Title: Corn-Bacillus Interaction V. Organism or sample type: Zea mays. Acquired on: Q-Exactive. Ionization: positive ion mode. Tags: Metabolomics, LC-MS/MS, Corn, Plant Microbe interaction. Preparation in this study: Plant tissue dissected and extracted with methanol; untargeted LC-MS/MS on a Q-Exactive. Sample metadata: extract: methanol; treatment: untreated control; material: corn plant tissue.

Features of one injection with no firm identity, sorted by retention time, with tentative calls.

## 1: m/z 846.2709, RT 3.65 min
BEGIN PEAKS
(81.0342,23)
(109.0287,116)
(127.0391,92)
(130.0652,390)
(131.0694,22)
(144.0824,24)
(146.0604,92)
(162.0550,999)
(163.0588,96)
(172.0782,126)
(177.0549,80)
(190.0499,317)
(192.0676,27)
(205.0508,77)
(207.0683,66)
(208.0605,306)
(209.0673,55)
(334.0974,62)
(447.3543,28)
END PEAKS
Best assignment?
Small ions: 130.0652 C9H8N+, 109.0287 C6H5O2+. Formula: undetermined. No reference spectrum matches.

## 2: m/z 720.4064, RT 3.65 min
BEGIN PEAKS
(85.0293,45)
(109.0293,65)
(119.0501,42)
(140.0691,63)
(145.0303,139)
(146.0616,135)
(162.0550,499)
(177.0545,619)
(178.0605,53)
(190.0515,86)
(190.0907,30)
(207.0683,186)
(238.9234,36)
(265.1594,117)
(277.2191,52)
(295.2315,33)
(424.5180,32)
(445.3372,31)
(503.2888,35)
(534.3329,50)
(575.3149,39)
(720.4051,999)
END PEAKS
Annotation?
Small ions: 109.0293 C6H5O2+, 85.0293 C4H5O2+. Formula: undetermined. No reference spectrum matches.

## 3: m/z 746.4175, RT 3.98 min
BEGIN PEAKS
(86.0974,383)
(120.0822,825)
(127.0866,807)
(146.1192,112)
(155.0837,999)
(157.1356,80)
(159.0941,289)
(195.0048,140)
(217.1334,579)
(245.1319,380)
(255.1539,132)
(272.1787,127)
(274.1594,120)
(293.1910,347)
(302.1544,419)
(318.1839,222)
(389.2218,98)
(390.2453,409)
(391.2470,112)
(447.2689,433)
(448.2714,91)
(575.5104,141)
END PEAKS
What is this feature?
Small ions: 86.0974 C5H12N+. Formula: undetermined. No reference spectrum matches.

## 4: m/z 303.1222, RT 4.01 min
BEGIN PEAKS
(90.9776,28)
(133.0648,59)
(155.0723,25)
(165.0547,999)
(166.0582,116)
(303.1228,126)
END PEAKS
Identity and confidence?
Likely formula C17H18O5 ([M+H]+, ion C17H19O5+). Estimated probability 0.83.
Assigned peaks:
133.0648 C9H9O+
165.0547 C9H9O3+
303.1228 precursor

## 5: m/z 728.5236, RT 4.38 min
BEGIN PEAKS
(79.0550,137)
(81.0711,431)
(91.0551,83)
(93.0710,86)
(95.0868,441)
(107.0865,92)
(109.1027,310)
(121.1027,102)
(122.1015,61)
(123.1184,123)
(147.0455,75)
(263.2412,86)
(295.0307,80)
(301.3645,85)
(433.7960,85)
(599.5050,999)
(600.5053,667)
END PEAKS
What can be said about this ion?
Best ion formula, uncertain: C40H75NO8P+. A better scan would help confirm this. Estimated probability 0.77.
Assigned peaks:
79.0550 C6H7+
91.0551 C7H7+
107.0865 C8H11+
599.5050 C39H67O4+

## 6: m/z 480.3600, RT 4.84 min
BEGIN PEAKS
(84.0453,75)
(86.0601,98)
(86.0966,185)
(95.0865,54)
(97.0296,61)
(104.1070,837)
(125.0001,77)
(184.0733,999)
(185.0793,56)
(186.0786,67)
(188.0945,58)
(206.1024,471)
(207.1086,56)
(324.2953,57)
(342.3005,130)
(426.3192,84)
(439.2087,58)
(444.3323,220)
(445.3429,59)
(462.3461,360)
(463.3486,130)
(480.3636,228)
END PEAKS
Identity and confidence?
Small ions: 104.1070 C5H14NO+, 95.0865 C7H11+, 86.0966 C5H12N+, 86.0601 C4H8NO+, 84.0453 C4H6NO+. Formula: undetermined. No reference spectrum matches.

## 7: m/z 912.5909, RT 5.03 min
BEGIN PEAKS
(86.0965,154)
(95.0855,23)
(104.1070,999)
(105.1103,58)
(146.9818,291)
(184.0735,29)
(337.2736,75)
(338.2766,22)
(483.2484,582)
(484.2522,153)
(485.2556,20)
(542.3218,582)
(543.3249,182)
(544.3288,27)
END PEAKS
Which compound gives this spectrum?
Best ion formula, uncertain: C47H88NNaO12P+. Another ion of the same compound would help confirm this. Estimated probability 0.56.
Assigned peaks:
86.0965 C5H12N+
104.1070 C5H14NO+
146.9818 C2H5NaO4P+
337.2736 C21H37O3+

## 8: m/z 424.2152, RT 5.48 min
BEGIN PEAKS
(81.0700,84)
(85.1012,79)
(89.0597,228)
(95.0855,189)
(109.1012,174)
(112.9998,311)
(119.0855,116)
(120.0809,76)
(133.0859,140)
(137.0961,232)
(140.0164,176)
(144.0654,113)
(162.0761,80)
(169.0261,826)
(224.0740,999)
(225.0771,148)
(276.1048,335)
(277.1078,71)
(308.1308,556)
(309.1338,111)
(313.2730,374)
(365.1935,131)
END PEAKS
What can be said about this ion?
Small ions: 144.0654 C6H10NO3+, 120.0809 C8H10N+, 119.0855 C9H11+, 109.1012 C8H13+, 95.0855 C7H11+, 89.0597 C4H9O2+, 85.1012 C6H13+, 81.0700 C6H9+. Formula: undetermined. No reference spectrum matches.

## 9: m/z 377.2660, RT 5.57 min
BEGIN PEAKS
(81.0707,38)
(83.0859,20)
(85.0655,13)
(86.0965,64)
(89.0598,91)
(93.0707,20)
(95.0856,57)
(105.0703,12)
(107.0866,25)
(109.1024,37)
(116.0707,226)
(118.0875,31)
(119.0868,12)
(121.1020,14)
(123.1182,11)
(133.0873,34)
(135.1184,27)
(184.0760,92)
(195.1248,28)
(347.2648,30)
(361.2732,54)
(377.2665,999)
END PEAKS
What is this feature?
Small ions: 121.1020 C9H13+, 116.0707 C5H10NO2+, 105.0703 C8H9+, 95.0856 C7H11+, 93.0707 C7H9+, 89.0598 C4H9O2+, 86.0965 C5H12N+, 85.0655 C5H9O+, 83.0859 C6H11+, 81.0707 C6H9+. Formula: undetermined. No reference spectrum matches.

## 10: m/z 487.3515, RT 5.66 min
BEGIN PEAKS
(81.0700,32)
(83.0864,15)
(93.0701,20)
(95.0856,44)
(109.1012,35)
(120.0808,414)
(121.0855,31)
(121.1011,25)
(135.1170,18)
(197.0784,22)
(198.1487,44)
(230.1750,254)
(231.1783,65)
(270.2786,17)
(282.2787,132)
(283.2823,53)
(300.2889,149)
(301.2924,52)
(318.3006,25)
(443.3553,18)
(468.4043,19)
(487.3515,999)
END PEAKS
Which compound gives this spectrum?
Likely formula C29H46N2O4 ([M+H]+, ion C29H47N2O4+). Estimated probability 0.78.
Assigned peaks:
81.0700 C6H9+
93.0701 C7H9+
95.0856 C7H11+
109.1012 C8H13+
120.0808 C8H10N+
121.1011 C9H13+
135.1170 C10H15+
198.1487 C11H20NO2+
230.1750 C12H24NO3+
270.2786 C17H36NO+
282.2787 C18H36NO+
300.2889 C18H38NO2+
318.3006 C18H40NO3+
487.3515 precursor

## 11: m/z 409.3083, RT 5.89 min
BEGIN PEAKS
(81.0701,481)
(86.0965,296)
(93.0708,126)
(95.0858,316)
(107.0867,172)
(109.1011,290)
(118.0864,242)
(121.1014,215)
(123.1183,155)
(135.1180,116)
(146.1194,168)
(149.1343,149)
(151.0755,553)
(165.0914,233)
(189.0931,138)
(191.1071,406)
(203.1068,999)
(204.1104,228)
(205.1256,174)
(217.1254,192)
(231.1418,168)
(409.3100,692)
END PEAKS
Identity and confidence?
Small ions: 121.1014 C9H13+, 118.0864 C5H12NO2+, 109.1011 C8H13+, 95.0858 C7H11+, 93.0708 C7H9+, 86.0965 C5H12N+, 81.0701 C6H9+. Formula: undetermined. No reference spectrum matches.

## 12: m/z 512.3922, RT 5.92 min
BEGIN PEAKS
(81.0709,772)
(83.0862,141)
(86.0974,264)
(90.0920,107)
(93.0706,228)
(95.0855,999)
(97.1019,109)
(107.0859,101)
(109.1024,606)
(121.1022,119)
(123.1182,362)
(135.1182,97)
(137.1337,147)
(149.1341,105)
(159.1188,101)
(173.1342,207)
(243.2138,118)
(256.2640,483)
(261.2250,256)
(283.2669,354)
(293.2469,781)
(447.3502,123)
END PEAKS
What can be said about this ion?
Best ion formula, uncertain: C29H54NO6+. A better scan would help confirm this. Estimated probability 0.72.
Assigned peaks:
81.0709 C6H9+
83.0862 C6H11+
93.0706 C7H9+
95.0855 C7H11+
97.1019 C7H13+
107.0859 C8H11+
121.1022 C9H13+
256.2640 C16H34NO+
293.2469 C19H33O2+

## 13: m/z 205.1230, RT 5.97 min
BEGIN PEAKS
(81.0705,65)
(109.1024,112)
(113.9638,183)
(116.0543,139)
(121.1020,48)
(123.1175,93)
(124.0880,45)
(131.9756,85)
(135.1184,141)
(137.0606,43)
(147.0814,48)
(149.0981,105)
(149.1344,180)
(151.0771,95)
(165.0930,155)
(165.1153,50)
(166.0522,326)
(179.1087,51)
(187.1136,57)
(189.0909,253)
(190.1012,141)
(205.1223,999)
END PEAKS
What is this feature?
Ion formula C13H17O2+; adduct and structure open. May be an in-source fragment.

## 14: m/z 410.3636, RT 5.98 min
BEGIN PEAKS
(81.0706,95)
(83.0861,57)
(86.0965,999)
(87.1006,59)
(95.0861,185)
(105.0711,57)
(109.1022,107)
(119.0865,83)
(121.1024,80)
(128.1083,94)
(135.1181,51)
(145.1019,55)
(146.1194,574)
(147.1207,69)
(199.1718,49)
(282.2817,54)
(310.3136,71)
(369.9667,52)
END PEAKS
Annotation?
Small ions: 145.1019 C11H13+, 119.0865 C9H11+, 95.0861 C7H11+, 86.0965 C5H12N+, 83.0861 C6H11+, 81.0706 C6H9+. Formula: undetermined. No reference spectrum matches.

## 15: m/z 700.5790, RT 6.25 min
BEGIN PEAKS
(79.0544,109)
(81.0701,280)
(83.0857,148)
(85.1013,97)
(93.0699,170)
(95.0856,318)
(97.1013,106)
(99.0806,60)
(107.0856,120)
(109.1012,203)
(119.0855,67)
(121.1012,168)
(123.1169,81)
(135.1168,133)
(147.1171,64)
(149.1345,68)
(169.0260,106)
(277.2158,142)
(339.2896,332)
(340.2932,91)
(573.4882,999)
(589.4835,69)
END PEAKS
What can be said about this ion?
Small ions: 147.1171 C11H15+, 135.1168 C10H15+, 123.1169 C9H15+, 121.1012 C9H13+, 119.0855 C9H11+, 109.1012 C8H13+, 107.0856 C8H11+, 97.1013 C7H13+, 95.0856 C7H11+, 93.0699 C7H9+, 85.1013 C6H13+, 83.0857 C6H11+, 81.0701 C6H9+, 79.0544 C6H7+. Formula: undetermined. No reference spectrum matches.

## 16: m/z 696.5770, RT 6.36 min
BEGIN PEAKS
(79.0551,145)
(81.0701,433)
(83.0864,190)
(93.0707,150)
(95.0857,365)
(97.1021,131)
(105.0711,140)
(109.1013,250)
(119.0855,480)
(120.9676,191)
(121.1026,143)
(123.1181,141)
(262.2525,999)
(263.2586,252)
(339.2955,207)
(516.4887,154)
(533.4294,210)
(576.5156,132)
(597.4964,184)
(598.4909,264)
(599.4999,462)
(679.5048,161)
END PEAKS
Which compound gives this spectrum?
Best ion formula, uncertain: C41H78NO7+. Estimated probability 0.50.
Assigned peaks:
79.0551 C6H7+
81.0701 C6H9+
83.0864 C6H11+
93.0707 C7H9+
95.0857 C7H11+
97.1021 C7H13+
109.1013 C8H13+
119.0855 C9H11+
262.2525 C18H32N+
516.4887 C35H64O2+•
576.5156 C40H66NO+
599.4999 C39H67O4+

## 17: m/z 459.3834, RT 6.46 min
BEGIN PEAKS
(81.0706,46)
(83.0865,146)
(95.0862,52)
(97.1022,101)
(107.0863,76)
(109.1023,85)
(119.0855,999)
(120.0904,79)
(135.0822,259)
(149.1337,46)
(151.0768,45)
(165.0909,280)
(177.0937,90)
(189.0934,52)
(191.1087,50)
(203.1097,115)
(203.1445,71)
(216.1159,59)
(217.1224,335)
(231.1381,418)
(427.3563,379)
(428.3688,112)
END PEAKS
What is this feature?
Likely formula C30H50O3 ([M+H]+, ion C30H51O3+). Estimated probability 0.83.
Assigned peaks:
81.0706 C6H9+
83.0865 C6H11+
95.0862 C7H11+
97.1022 C7H13+
107.0863 C8H11+
119.0855 C9H11+
165.0909 C10H13O2+
217.1224 C14H17O2+
231.1381 C15H19O2+
427.3563 C29H47O2+

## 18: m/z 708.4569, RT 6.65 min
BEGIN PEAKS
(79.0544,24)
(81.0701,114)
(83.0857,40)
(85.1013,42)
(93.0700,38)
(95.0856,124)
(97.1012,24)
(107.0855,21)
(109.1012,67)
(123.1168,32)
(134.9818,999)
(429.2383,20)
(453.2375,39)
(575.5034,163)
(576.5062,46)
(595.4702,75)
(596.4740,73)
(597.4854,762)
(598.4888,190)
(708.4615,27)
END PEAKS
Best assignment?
Small ions: 109.1012 C8H13+, 95.0856 C7H11+, 81.0701 C6H9+. Formula: undetermined. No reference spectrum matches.
